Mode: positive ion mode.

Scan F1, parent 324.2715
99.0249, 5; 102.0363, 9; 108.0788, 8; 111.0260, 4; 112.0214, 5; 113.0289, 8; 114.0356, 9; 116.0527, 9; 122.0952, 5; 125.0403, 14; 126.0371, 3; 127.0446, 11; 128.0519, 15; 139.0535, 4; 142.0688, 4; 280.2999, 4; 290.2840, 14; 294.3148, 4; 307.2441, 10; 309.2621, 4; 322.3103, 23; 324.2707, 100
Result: Losses from the precursor: NH3 to 307.2441. Low-mass fragments fit 122.0952 C8H12N+. No formula scored well. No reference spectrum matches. Elutes at 10.7 min.

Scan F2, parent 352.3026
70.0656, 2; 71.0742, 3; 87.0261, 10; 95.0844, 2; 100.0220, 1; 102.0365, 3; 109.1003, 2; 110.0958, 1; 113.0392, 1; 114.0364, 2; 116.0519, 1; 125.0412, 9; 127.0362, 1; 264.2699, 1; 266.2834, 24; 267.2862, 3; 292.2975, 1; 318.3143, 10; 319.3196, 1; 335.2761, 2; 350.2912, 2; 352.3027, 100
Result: Losses from the precursor: H2S to 318.3143. Low-mass fragments fit 109.1003 C8H13+, 95.0844 C7H11+, 70.0656 C4H8N+. Formula candidates: C22H42NS+ (74% of fragment height). If right, neutral C22H41NS, [M+H]+. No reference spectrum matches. Elutes at 10.5 min.

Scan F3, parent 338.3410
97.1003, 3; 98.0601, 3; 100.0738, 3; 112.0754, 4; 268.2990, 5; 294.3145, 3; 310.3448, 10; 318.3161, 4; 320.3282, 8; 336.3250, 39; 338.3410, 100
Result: Losses from the precursor: H2O to 320.3282, CO to 310.3448. Likely formula C22H43NO ([M+H]+, ion C22H44NO+). Elutes at 10.6 min.

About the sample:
Source given for the study: food metagenome
Instrument: maXis
Material: food
Method: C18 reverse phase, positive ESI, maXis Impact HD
Extract: ethanol-water
Data set: GFOP - Food - Plate1-26;28
Tags: Food, Global FoodOmics, GFOP, Beverage
MassIVE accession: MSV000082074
